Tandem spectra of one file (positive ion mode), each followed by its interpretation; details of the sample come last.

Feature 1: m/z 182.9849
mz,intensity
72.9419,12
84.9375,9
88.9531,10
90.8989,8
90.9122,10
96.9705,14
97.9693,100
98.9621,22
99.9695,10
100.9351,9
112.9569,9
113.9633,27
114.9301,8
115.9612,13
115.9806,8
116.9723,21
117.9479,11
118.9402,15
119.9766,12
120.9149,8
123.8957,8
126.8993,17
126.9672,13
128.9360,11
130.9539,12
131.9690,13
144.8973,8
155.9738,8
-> Likely inorganic or metal-containing ion. A better scan would help confirm this. Observed at 0.1 min.

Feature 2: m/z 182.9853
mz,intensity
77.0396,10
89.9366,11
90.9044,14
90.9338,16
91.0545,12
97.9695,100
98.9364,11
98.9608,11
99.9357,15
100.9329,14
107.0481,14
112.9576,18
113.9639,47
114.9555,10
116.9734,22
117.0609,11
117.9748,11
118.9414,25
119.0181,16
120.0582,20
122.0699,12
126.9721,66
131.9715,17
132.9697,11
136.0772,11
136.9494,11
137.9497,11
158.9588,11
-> Likely inorganic or metal-containing ion. A better scan would help confirm this. Observed at 0.7 min.

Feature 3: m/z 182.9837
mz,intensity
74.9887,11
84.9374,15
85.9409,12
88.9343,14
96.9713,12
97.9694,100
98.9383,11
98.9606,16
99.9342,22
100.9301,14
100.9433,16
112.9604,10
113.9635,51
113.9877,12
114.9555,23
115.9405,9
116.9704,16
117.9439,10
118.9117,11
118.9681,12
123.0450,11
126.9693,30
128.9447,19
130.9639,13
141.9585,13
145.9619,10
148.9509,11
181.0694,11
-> Likely inorganic or metal-containing ion. A better scan would help confirm this. Observed at 1.3 min.

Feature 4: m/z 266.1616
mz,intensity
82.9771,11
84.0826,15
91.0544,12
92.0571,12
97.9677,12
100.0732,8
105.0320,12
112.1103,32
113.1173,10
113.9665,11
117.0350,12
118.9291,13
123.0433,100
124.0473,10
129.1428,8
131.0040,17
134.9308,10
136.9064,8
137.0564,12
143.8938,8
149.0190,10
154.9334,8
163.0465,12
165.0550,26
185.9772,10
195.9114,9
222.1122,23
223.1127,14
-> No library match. Formula: undetermined. Observed at 4.1 min.

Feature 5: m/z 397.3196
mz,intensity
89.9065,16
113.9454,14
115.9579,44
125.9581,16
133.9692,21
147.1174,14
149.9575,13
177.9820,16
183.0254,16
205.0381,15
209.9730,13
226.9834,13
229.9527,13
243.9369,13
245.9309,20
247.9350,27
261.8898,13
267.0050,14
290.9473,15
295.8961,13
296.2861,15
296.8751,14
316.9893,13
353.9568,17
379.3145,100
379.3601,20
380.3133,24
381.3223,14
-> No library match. Formula: undetermined. Observed at 8.7 min.

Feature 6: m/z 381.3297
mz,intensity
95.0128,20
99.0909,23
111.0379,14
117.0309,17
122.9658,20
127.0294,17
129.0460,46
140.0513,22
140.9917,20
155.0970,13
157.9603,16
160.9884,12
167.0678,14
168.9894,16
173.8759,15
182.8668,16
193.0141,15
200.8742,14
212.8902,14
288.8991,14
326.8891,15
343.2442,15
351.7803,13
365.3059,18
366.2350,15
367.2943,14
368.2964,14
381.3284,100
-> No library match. Formula: undetermined. Observed at 12.0 min.

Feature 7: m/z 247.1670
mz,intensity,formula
107.0599,14,C6H7N2+
107.1168,7,
111.9696,10,
116.9535,10,
118.9423,7,
119.0074,8,
124.0862,100,C6H10N3+
125.0941,30,
125.9404,8,
135.9730,8,
136.0843,12,
148.0866,21,C8H10N3+ loss of C4H9N3
149.0820,9,C7H9N4+ loss of C5H10N2
152.9576,7,
156.0792,13,
164.0821,8,
164.1167,12,
165.1175,9,
165.9225,9,
174.1067,7,
176.1202,9,
185.1216,9,
194.1279,8,
200.8827,8,
203.1350,9,
217.1089,9,
231.0909,10,
232.0168,10,
-> Ion formula probably C12H19N6+. A better scan would help confirm this. Observed at 12.1 min.

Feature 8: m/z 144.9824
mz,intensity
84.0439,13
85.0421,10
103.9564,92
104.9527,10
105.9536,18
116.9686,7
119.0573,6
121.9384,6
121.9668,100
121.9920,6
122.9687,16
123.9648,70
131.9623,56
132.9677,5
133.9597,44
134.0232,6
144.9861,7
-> Likely inorganic or metal-containing ion. Observed at 12.3 min.

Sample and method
Instrument: maXis Impact
Method: C18 reversed-phase, positive polarity, maXis Impact
Run type: blank
Title: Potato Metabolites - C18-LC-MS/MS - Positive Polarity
Tags: Potato metabolites
